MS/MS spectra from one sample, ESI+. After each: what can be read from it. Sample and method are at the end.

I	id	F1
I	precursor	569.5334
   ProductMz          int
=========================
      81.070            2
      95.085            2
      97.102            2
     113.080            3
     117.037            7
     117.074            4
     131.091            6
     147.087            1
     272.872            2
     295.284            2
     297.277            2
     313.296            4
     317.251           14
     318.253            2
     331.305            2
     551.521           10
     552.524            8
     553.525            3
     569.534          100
Reads as inorganic or metal-containing ion. A better scan would help confirm this. Observed at 519 s.

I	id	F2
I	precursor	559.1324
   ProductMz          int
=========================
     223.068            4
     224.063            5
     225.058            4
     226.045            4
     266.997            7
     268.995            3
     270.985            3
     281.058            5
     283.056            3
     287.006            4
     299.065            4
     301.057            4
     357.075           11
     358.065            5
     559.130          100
Reads as siloxane background ion. A better scan would help confirm this. Observed at 521 s.

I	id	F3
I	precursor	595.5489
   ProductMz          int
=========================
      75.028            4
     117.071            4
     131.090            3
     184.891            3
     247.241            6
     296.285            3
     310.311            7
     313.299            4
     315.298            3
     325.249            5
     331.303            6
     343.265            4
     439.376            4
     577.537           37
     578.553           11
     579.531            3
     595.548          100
Candidate ion formulas, none certain: C38H75O2S+ (27% of fragment height). Observed at 525 s.

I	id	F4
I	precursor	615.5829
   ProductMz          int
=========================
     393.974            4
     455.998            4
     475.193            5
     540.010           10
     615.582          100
The ion is C38H76N2NaO2+. This ion alone may not settle the call. Observed at 557 s.

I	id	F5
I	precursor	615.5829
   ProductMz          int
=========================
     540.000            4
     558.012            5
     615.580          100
The ion is C38H76N2NaO2+. This ion alone may not settle the call. Observed at 560 s.

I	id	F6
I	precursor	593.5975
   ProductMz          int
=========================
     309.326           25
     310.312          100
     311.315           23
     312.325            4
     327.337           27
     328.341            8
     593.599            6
[M+H]+ of C38H76N2O2; probably CCCCCCCCCCCCCCCCCC(=O)NCCNC(=O)CCCCCCCCCCCCCCCCC or a near isomer. Observed at 566 s.
Assigned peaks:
  309.326 = C20H41N2+
  310.312 = C20H40NO+
  327.337 = C20H43N2O+
  593.599 = C38H77N2O2+ (precursor)
Ranked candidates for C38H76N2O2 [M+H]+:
  CCCCCCCCCCCCCCCCCC(=O)NCCNC(=O)CCCCCCCCCCCCCCCCC (75%)
  not listed (25%)

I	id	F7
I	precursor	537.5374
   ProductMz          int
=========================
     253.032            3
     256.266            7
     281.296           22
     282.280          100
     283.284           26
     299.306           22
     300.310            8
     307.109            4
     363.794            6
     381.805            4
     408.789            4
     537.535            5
Tentatively N-[2-(hexadecanoylamino)ethyl]hexadecanamide, CCCCCCCCCCCCCCCC(=O)NCCNC(=O)CCCCCCCCCCCCCCC or a related isomer (C34H68N2O2, [M+H]+). A better scan would help confirm this. Observed at 590 s.
Assigned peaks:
  281.296 = C18H37N2+
  282.280 = C18H36NO+
  299.306 = C18H39N2O+
  537.535 = C34H69N2O2+ (precursor)
Ranked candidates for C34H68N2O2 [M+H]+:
  N-[2-(hexadecanoylamino)ethyl]hexadecanamide, CCCCCCCCCCCCCCCC(=O)NCCNC(=O)CCCCCCCCCCCCCCC (59%)
  not listed (41%)

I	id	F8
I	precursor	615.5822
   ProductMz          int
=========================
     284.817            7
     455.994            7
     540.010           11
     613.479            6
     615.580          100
Ion formula probably C38H76N2NaO2+. This ion alone may not settle the call. Observed at 594 s.

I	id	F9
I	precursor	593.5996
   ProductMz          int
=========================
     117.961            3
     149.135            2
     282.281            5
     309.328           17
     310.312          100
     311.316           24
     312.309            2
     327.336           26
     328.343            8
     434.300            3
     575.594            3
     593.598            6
[M+H]+ of C38H76N2O2; probably CCCCCCCCCCCCCCCCCC(=O)NCCNC(=O)CCCCCCCCCCCCCCCCC or a near isomer. Class: Fatty Acyls. Observed at 600 s.
Assigned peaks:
  282.281 = C18H36NO+
  309.328 = C20H41N2+
  310.312 = C20H40NO+
  327.336 = C20H43N2O+
  593.598 = C38H77N2O2+ (precursor)
Ranked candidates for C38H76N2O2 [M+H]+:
  CCCCCCCCCCCCCCCCCC(=O)NCCNC(=O)CCCCCCCCCCCCCCCCC (75%)
  not listed (25%)

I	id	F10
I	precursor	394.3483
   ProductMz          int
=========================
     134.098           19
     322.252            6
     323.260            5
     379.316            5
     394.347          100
Tentatively DODPA, CC(C)(C)CC(C)(C)c1ccc(Nc2ccc(C(C)(C)CC(C)(C)C)cc2)cc1 (C28H43N, [M+H]+). Observed at 607 s.

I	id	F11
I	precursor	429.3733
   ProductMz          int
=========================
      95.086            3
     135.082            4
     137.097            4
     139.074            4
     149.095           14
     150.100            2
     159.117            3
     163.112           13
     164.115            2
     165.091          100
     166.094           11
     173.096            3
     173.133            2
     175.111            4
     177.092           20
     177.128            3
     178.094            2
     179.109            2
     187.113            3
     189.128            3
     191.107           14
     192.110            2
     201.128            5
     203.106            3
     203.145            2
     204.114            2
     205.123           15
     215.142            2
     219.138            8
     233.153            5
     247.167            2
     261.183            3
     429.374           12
C29H49O2+; most likely C29H48O2 as [M+H]+. No structure assigned. Observed at 612 s.
Assigned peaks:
  137.097 = C9H13O+
  163.112 = C11H15O+
  165.091 = C10H13O2+
  177.092 = C11H13O2+
  191.107 = C12H15O2+
  201.128 = C14H17O+
  205.123 = C13H17O2+
  219.138 = C14H19O2+
  233.153 = C15H21O2+ (loss of C14H28)
  429.374 = C29H49O2+ (precursor)
Ranked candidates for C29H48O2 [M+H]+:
  C=C(C)CCCC(C)CCCC(C)CCCC1(C)CCc2c(C)c(O)c(C)c(C)c2O1 (30%)
  C=C(C)C(CCC(C)CCCC(C)C)CCC1(C)CCc2c(C)c(O)c(C)c(C)c2O1 (3%)
  not listed (67%)

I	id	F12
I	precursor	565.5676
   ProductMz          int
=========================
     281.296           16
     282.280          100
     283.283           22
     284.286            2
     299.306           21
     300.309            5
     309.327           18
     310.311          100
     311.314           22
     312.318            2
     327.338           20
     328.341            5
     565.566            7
[M+H]+ of C36H72N2O2; probably N-[2-(hexadecanoylamino)ethyl]octadecanamide, CCCCCCCCCCCCCCCCCC(=O)NCCNC(=O)CCCCCCCCCCCCCCC or a near isomer. Class: Fatty Acyls. Observed at 621 s.
Assigned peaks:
  281.296 = C18H37N2+
  282.280 = C18H36NO+
  299.306 = C18H39N2O+
  309.327 = C20H41N2+
  310.311 = C20H40NO+
  327.338 = C20H43N2O+
  565.566 = C36H73N2O2+ (precursor)
Ranked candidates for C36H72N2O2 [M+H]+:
  N-[2-(hexadecanoylamino)ethyl]octadecanamide, CCCCCCCCCCCCCCCCCC(=O)NCCNC(=O)CCCCCCCCCCCCCCC (73%)
  not listed (27%)

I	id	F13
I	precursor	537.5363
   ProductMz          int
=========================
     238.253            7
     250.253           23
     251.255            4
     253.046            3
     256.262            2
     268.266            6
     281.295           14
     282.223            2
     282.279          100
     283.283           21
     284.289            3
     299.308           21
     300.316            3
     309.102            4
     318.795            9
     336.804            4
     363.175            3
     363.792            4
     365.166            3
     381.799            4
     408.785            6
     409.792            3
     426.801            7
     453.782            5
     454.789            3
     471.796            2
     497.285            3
Tentatively N-[2-(hexadecanoylamino)ethyl]hexadecanamide, CCCCCCCCCCCCCCCC(=O)NCCNC(=O)CCCCCCCCCCCCCCC or a related isomer (C34H68N2O2, [M+H]+). Observed at 622 s.
Assigned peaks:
  238.253 = C16H32N+
  250.253 = C17H32N+
  281.295 = C18H37N2+
  282.279 = C18H36NO+
  299.308 = C18H39N2O+
Ranked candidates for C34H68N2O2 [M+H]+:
  N-[2-(hexadecanoylamino)ethyl]hexadecanamide, CCCCCCCCCCCCCCCC(=O)NCCNC(=O)CCCCCCCCCCCCCCC (63%)
  not listed (37%)

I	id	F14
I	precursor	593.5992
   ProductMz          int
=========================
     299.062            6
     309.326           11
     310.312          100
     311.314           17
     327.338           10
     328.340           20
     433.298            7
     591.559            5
[M+H]+ of C38H76N2O2; probably CCCCCCCCCCCCCCCCCC(=O)NCCNC(=O)CCCCCCCCCCCCCCCCC or a near isomer. Class: Fatty Acyls. Observed at 632 s.
Assigned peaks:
  309.326 = C20H41N2+
  310.312 = C20H40NO+
  327.338 = C20H43N2O+
Ranked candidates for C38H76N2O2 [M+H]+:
  CCCCCCCCCCCCCCCCCC(=O)NCCNC(=O)CCCCCCCCCCCCCCCCC (74%)
  not listed (26%)

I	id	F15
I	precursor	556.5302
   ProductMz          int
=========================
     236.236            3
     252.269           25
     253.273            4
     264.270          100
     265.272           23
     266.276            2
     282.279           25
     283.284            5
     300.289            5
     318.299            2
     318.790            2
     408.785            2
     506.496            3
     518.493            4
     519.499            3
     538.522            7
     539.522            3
Tentatively the lipid Cer 34:0;O3 (C34H69NO4, [M+H]+). Observed at 640 s.
Assigned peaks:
  252.269 = C17H34N+
  264.270 = C18H34N+
  282.279 = C18H36NO+
  300.289 = C18H38NO2+
  538.522 = C34H68NO3+ (loss of H2O)

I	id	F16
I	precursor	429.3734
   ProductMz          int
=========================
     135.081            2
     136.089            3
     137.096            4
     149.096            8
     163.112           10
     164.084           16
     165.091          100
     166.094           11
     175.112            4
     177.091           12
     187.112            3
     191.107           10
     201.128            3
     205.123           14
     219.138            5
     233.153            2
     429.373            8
C29H49O2+; most likely C29H48O2 as [M+H]+. No structure assigned. Class: Prenol lipids. Observed at 646 s.
Assigned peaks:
  137.096 = C9H13O+
  149.096 = C10H13O+
  163.112 = C11H15O+
  164.084 = C10H12O2+•
  165.091 = C10H13O2+
  177.091 = C11H13O2+
  191.107 = C12H15O2+
  205.123 = C13H17O2+
  219.138 = C14H19O2+
  429.373 = C29H49O2+ (precursor)
Ranked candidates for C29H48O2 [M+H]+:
  C=C(C)CCCC(C)CCCC(C)CCCC1(C)CCc2c(C)c(O)c(C)c(C)c2O1 (30%)
  C=C(C)C(CCC(C)CCCC(C)C)CCC1(C)CCc2c(C)c(O)c(C)c(C)c2O1 (3%)
  not listed (67%)

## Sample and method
Source: Acinonyx jubatus
Acquired on: maXis
Study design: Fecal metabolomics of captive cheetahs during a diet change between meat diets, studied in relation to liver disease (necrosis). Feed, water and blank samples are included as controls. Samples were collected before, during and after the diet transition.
Preparation in this study: Dried feces extracted with methanol-water (1:1); sulfadimethoxine internal standard; C18 reverse-phase UHPLC with Bruker maXis Impact HD, positive ESI, data-dependent MS/MS.
Run details: treatment: original diet (Special Beef); material: feces; health: healthy; method: C18 positive ESI maXis
Study: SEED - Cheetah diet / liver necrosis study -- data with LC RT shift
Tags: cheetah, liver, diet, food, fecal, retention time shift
